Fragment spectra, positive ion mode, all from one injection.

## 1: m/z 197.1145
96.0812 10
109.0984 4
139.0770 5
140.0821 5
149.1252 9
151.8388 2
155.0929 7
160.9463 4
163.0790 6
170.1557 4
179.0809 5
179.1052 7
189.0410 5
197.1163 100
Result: Tentative composition C11H17O3+. A better scan would help confirm this. Observed at 4.0 min.

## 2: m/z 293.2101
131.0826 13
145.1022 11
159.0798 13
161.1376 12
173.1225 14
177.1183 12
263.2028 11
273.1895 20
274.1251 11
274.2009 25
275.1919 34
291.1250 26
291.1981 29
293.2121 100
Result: The ion is C18H29O3+. A better scan would help confirm this. Observed at 4.0 min.

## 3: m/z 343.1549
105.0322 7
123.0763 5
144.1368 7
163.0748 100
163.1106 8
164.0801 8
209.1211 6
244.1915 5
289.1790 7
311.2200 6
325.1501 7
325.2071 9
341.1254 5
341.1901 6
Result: Likely Di(propylene glycol) dibenzoate, CC(COCC(C)OC(=O)c1ccccc1)OC(=O)c1ccccc1 or a close isomer (C20H22O5, [M+H]+). Estimated probability 0.72. Observed at 3.9 min.
Assigned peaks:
  163.1106: C11H15O+
  163.0748: C10H11O2+
  105.0322: C7H5O+
Structure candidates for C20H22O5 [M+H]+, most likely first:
  Di(propylene glycol) dibenzoate, CC(COCC(C)OC(=O)c1ccccc1)OC(=O)c1ccccc1 (0.43)
  other (0.57)

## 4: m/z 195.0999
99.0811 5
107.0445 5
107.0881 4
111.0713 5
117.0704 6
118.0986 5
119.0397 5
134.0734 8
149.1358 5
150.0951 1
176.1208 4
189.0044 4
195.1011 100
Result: Tentative composition C11H15O3+. A better scan would help confirm this. Observed at 4.0 min.

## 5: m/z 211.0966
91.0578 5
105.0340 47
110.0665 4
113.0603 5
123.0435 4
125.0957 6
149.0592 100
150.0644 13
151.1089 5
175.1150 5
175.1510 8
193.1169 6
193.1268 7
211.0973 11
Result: Likely formula C11H14O4 ([M+H]+, ion C11H15O4+). A better scan would help confirm this. Estimated probability 0.82. Observed at 3.9 min.
Assigned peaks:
  211.0973: C11H15O4+ (precursor)
  149.0592: C9H9O2+ (C2H6O2 lost)
  125.0957: C8H13O+ (C3H2O3 lost)
  123.0435: C7H7O2+ (C4H8O2 lost)
  113.0603: C6H9O2+ (C5H6O2 lost)
  105.0340: C7H5O+
Structure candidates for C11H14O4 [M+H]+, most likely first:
  2-(2-Hydroxyethoxy)ethyl benzoate, O=C(OCCOCCO)c1ccccc1 (0.22)
  2-(methoxymethoxy)ethyl benzoate, COCOCCOC(=O)c1ccccc1 (0.04)
  other (0.74)

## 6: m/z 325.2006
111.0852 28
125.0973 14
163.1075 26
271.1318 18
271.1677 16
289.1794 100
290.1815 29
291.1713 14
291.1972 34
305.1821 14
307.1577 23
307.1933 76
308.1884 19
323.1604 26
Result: Tentative composition C18H29O5+. Observed at 3.9 min.

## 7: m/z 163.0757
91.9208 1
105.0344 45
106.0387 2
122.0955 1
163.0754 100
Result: Likely formula C10H10O2 ([M+H]+, ion C10H11O2+). A better scan would help confirm this. Estimated probability 0.78. Observed at 3.9 min.
Assigned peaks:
  163.0754: C10H11O2+ (precursor)
  105.0344: C7H5O+ (C3H6O lost)
Structure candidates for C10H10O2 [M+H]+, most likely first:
  Allyl benzoate, C=CCOC(=O)c1ccccc1 (0.31)
  Benzoylacetone, CC(=O)CC(=O)c1ccccc1 (0.08)
  1-hexa-1,3,5-triynoxybutan-2-ol, C#CC#CC#COCC(O)CC (0.06)
  other (0.55)

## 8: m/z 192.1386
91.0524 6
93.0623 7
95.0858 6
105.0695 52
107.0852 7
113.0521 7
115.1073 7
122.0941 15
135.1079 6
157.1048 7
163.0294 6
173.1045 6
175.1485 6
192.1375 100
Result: The ion is C12H18NO+. Observed at 3.9 min.

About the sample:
Source: Homo sapiens
Instrument: maXis
Preparation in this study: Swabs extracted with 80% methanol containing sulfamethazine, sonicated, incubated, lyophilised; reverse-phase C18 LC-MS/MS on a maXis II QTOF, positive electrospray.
Treatment: decomposition of donor body outdoors
Extract: 80% methanol
Material: skin swab
Clinical group: deceased
Method: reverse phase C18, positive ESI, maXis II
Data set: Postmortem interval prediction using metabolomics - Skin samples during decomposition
